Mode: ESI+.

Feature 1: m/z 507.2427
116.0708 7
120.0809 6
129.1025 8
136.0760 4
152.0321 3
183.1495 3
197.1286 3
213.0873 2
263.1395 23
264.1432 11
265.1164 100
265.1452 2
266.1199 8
Best ion formula, uncertain: C22H36N4NaO8+. (p = 0.75). It comes off at 2.2 min.
Peaks:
- 116.0708 C5H10NO2+
- 120.0809 C8H10N+
- 263.1395 C14H19N2O3+
- 265.1164 C11H18N2NaO4+

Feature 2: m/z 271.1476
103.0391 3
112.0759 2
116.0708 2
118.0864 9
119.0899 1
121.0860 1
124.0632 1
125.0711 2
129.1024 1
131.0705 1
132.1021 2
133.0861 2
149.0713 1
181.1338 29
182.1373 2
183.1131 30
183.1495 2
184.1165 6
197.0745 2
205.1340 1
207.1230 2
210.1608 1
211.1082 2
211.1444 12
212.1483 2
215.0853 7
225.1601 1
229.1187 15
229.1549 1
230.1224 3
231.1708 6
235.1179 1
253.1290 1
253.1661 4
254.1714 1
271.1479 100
Precursor loses C4H8 to 215.0853. Fragments with one fitting formula: 132.1021 C6H14NO2+, 125.0711 C6H9N2O+, 118.0864 C5H12NO2+, 116.0708 C5H10NO2+, 112.0759 C6H10NO+. It comes off at 1.1 min.

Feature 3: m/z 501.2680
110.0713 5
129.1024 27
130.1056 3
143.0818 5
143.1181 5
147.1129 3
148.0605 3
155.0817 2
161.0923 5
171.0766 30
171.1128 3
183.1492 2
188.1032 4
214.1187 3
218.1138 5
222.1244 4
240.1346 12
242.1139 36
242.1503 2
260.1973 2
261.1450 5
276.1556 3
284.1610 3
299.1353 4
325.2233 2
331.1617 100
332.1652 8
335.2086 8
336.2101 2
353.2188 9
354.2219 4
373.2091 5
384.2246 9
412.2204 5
Best ion formula, uncertain: C21H37N6O8+. The call may need more than this one scan. (p = 0.74). It comes off at 1.2 min.
Peaks:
- 110.0713 C5H8N3+
- 143.0818 C6H11N2O2+
- 143.1181 C7H15N2O+
- 161.0923 C6H13N2O3+
- 171.0766 C7H11N2O3+
- 218.1138 C8H16N3O4+
- 240.1346 C11H18N3O3+
- 242.1139 C10H16N3O4+
- 261.1450 C11H21N2O5+
- 299.1353 C12H19N4O5+
- 331.1617 C13H23N4O6+
- 335.2086 C17H27N4O3+
- 373.2091 C16H29N4O6+
- 384.2246 C17H30N5O5+
- 412.2204 C18H30N5O6+

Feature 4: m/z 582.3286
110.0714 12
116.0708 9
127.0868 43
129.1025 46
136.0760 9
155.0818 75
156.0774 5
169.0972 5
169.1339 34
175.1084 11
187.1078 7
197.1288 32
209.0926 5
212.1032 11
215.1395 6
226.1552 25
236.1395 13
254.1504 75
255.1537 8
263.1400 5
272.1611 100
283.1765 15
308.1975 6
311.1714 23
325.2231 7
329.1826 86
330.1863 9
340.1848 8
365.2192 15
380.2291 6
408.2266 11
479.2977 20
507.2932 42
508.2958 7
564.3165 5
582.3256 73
Candidate ion formulas, none certain: C31H44N5O6+ 0.51. Top candidate: [M+H]+ of C31H43N5O6. Assuming C31H44N5O6+: fragments: 380.2291 C18H30N5O4+, 365.2192 C18H29N4O4+, 329.1826 C14H25N4O5+, 325.2231 C16H29N4O3+, 311.1714 C14H23N4O4+, 308.1975 C16H26N3O3+, 283.1765 C13H23N4O3+, 272.1611 C12H22N3O4+, 263.1400 C14H19N2O3+, 254.1504 C12H20N3O3+, 236.1395 C12H18N3O2+, 226.1552 C11H20N3O2+, 215.1395 C10H19N2O3+, 212.1032 C9H14N3O3+, 209.0926 C10H13N2O3+, 197.1288 C10H17N2O2+, 187.1078 C8H15N2O3+, 175.1084 C7H15N2O3+, 169.1339 C9H17N2O+, 169.0972 C8H13N2O2+, 156.0774 C6H10N3O2+, 155.0818 C7H11N2O2+, 136.0760 C8H10NO+, 127.0868 C6H11N2O+, 116.0708 C5H10NO2+, 110.0714 C5H8N3+. It comes off at 2.0 min.

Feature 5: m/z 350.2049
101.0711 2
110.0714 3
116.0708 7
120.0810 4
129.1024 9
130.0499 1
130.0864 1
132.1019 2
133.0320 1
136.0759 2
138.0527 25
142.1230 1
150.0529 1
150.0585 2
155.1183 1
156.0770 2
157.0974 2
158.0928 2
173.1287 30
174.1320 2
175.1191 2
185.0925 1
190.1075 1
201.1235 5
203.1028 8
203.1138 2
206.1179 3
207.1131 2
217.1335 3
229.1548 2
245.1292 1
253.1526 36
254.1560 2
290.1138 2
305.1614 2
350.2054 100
Ion C16H29N3NaO4+, likely [M+Na]+ of C16H29N3O4; structure open. Class: Carboxylic acids and derivatives. Another ion of the same compound would help confirm this. (p = 0.81). It comes off at 1.6 min.
Peaks:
- 101.0711 C4H9N2O+
- 110.0714 C5H8N3+
- 116.0708 C5H10NO2+
- 120.0810 C8H10N+
- 132.1019 C6H14NO2+
- 136.0759 C8H10NO+
- 138.0527 C5H9NNaO2+
- 156.0770 C6H10N3O2+
- 157.0974 C7H13N2O2+
- 158.0928 C6H12N3O2+
- 173.1287 C8H17N2O2+
- 201.1235 C9H17N2O3+
- 203.1028 C8H15N2O4+
- 206.1179 C12H16NO2+
- 207.1131 C11H15N2O2+
- 217.1335 C13H17N2O+
- 229.1548 C11H21N2O3+
- 253.1526 C11H22N2NaO3+
- 350.2054 precursor

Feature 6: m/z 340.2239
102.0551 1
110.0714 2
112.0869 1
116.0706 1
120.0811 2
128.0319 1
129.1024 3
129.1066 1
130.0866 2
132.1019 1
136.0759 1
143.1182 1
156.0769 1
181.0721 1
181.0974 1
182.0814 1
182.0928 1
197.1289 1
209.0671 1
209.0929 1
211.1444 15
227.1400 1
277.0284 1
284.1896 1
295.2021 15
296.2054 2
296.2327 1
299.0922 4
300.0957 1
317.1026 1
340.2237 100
Best ion formula, uncertain: C17H30N3O4+. (p = 0.58). It comes off at 1.5 min.
Peaks:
- 110.0714 C5H8N3+
- 112.0869 C5H10N3+
- 120.0811 C8H10N+
- 130.0866 C6H12NO2+
- 132.1019 C6H14NO2+
- 136.0759 C8H10NO+
- 143.1182 C7H15N2O+
- 156.0769 C6H10N3O2+
- 181.0974 C9H13N2O2+
- 182.0814 C9H12NO3+
- 182.0928 C8H12N3O2+
- 197.1289 C10H17N2O2+
- 209.0929 C10H13N2O3+
- 211.1444 C11H19N2O2+
- 295.2021 C16H27N2O3+
- 296.2327 C16H30N3O2+
- 340.2237 precursor

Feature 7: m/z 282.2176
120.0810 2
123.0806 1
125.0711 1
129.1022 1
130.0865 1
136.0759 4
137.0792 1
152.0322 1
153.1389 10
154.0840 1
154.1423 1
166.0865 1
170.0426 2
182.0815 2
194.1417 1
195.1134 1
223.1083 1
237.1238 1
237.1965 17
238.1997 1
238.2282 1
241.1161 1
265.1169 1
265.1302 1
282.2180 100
Candidate ion formulas, none certain: C15H28N3O2+ 0.19. Precursor loses CH3NO to 237.1965. Fragments with one fitting formula: 153.1389 C9H17N2+, 136.0759 C8H10NO+, 130.0865 C6H12NO2+, 125.0711 C6H9N2O+, 120.0810 C8H10N+. Possible markers: 136.0759 (tyrosine immonium). It comes off at 0.8 min.

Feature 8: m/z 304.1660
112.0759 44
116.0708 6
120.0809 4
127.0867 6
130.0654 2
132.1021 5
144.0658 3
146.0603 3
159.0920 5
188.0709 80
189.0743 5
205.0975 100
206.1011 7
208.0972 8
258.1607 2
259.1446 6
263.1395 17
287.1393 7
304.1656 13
[M+H]+ of C16H21N3O3; a weak lead is Val-trp, CC(C)C(N)C(=O)NC(Cc1c[nH]c2ccccc12)C(=O)O or something close to it. (p = 0.59). It comes off at 2.1 min.
Candidates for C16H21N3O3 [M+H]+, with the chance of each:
- Val-trp, CC(C)C(N)C(=O)NC(Cc1c[nH]c2ccccc12)C(=O)O 0.59
- 2-(2-aminopentanoylamino)-3-(1H-indol-3-yl)propanoic acid, CCCC(N)C(=O)NC(Cc1c[nH]c2ccccc12)C(=O)O 0.05
- NCCCCC(=O)NC(Cc1c[nH]c2ccccc12)C(=O)O (in silico) 0.03
- something else 0.33
Peaks:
- 112.0759 C6H10NO+
- 116.0708 C5H10NO2+
- 127.0867 C6H11N2O+
- 132.1021 C6H14NO2+
- 159.0920 C10H11N2+
- 188.0709 C11H10NO2+
- 205.0975 C11H13N2O2+
- 208.0972 C11H14NO3+
- 259.1446 C15H19N2O2+
- 263.1395 C14H19N2O3+
- 287.1393 C16H19N2O3+
- 304.1656 precursor

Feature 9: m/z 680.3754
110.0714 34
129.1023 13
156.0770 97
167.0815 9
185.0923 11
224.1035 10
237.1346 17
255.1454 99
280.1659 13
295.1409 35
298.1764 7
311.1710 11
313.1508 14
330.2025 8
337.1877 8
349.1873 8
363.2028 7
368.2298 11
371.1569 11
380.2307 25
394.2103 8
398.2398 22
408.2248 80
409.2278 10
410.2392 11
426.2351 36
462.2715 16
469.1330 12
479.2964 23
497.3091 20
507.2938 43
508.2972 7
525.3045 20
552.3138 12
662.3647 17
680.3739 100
Ion C30H50N9O9+, likely [M+H]+ of C30H49N9O9; structure open. (p = 0.75). It comes off at 1.6 min.
Peaks:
- 110.0714 C5H8N3+
- 156.0770 C6H10N3O2+
- 167.0815 C8H11N2O2+
- 185.0923 C8H13N2O3+
- 224.1035 C10H14N3O3+
- 255.1454 C11H19N4O3+
- 280.1659 C14H22N3O3+
- 298.1764 C14H24N3O4+
- 330.2025 C15H28N3O5+
- 497.3091 C23H41N6O6+
- 507.2938 C24H39N6O6+
- 525.3045 C24H41N6O7+
- 552.3138 C25H42N7O7+
- 662.3647 C30H48N9O8+
- 680.3739 precursor

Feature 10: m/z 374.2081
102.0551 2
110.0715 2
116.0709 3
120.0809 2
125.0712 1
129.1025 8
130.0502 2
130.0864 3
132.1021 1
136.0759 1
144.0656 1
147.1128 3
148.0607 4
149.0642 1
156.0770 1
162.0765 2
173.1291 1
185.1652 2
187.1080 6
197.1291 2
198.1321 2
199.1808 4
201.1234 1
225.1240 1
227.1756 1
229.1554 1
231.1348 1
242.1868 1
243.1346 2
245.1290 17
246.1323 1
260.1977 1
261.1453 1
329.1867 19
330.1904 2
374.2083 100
Best ion formula, uncertain: C20H28N3O4+. Another ion of the same compound would help confirm this. (p = 0.80). It comes off at 1.9 min.
Peaks:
- 102.0551 C4H8NO2+
- 110.0715 C5H8N3+
- 116.0709 C5H10NO2+
- 120.0809 C8H10N+
- 125.0712 C6H9N2O+
- 130.0502 C5H8NO3+
- 130.0864 C6H12NO2+
- 132.1021 C6H14NO2+
- 136.0759 C8H10NO+
- 144.0656 C6H10NO3+
- 147.1128 C6H15N2O2+
- 148.0607 C5H10NO4+
- 156.0770 C6H10N3O2+
- 162.0765 C6H12NO4+
- 173.1291 C8H17N2O2+
- 185.1652 C10H21N2O+
- 187.1080 C8H15N2O3+
- 197.1291 C10H17N2O2+
- 199.1808 C11H23N2O+
- 201.1234 C9H17N2O3+
- 225.1240 C11H17N2O3+
- 227.1756 C12H23N2O2+
- 229.1554 C11H21N2O3+
- 231.1348 C10H19N2O4+
- 242.1868 C12H24N3O2+
- 243.1346 C11H19N2O4+
- 245.1290 C14H17N2O2+
- 329.1867 C19H25N2O3+
- 374.2083 precursor

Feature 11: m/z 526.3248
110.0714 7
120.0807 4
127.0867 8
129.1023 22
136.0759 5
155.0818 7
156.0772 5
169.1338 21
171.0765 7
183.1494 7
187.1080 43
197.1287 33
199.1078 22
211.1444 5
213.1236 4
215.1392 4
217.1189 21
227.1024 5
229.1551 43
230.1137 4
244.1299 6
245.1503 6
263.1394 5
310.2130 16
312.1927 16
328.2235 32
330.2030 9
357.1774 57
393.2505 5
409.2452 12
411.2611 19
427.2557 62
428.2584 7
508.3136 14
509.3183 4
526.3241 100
Candidate ion formulas, none certain: C25H44N5O7+ 0.27. Precursor loses H2O to 508.3136. Fragments with one fitting formula: 171.0765 C7H11N2O3+, 169.1338 C9H17N2O+, 156.0772 C6H10N3O2+, 155.0818 C7H11N2O2+, 136.0759 C8H10NO+, 127.0867 C6H11N2O+, 120.0807 C8H10N+, 110.0714 C5H8N3+. It comes off at 1.6 min.

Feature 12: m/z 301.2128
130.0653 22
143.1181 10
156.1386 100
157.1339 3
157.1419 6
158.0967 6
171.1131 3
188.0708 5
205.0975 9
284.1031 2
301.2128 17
Ion C15H29N2O4+, likely [M+H]+ of C15H28N2O4; structure open. (p = 0.71). It comes off at 1.9 min.
Peaks:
- 130.0653 C9H8N+
- 143.1181 C7H15N2O+
- 156.1386 C9H18NO+
- 158.0967 C11H12N+
- 301.2128 precursor

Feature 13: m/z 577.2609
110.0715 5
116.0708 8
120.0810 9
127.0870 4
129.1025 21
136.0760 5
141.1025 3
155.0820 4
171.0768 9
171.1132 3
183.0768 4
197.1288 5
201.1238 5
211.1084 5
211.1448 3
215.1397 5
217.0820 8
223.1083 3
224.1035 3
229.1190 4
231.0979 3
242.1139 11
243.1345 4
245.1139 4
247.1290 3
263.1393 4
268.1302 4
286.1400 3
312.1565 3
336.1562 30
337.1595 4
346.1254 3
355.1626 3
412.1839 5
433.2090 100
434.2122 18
Fragments with one fitting formula: 171.0768 C7H11N2O3+, 136.0760 C8H10NO+, 120.0810 C8H10N+, 116.0708 C5H10NO2+, 110.0715 C5H8N3+. It comes off at 2.2 min.

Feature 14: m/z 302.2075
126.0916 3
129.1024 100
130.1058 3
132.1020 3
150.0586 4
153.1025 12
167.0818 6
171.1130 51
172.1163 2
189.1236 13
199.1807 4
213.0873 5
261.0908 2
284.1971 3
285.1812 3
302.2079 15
Ion C14H28N3O4+, likely [M+H]+ of C14H27N3O4; structure open. (p = 0.96). It comes off at 1.3 min.
Candidates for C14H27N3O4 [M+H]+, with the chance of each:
- CC(=O)NC(CCCCN)C(=O)NC(CC(C)C)C(=O)O (in silico) 0.08
- CCC(C)C(NC(=O)C(CCCCN)NC(C)=O)C(=O)O (in silico) 0.03
- something else 0.89
Peaks:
- 153.1025 C8H13N2O+
- 171.1130 C8H15N2O2+
- 189.1236 C8H17N2O3+
- 302.2079 precursor

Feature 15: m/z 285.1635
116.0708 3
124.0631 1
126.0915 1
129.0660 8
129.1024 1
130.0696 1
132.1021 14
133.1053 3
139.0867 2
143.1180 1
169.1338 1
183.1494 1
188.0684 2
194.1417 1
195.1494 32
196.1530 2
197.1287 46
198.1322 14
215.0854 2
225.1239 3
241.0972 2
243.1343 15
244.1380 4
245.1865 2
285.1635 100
Fragments with one fitting formula: 132.1021 C6H14NO2+, 129.0660 C5H9N2O2+, 116.0708 C5H10NO2+. It comes off at 2.0 min.

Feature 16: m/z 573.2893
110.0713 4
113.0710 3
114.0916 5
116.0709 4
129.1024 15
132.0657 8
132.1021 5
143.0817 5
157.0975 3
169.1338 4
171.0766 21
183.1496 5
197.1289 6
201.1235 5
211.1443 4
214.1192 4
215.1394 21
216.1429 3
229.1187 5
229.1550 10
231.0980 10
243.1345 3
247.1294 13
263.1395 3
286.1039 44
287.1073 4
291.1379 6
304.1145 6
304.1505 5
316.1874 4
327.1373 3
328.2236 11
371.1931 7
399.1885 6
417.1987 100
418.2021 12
Fragments with one fitting formula: 171.0766 C7H11N2O3+, 132.1021 C6H14NO2+, 132.0657 C5H10NO3+, 114.0916 C6H12NO+. It comes off at 2.1 min.

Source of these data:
Organism or sample type: Bacillus sp. BK450
Mass spectrometer: Q Exactive
Method: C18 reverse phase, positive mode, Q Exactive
Medium: R2A
Material: culture supernatant
Strain: Bacillus sp. BK450
Extract: methanol-water (1:1)
Study: Populus trees 153 microbial isolates
MassIVE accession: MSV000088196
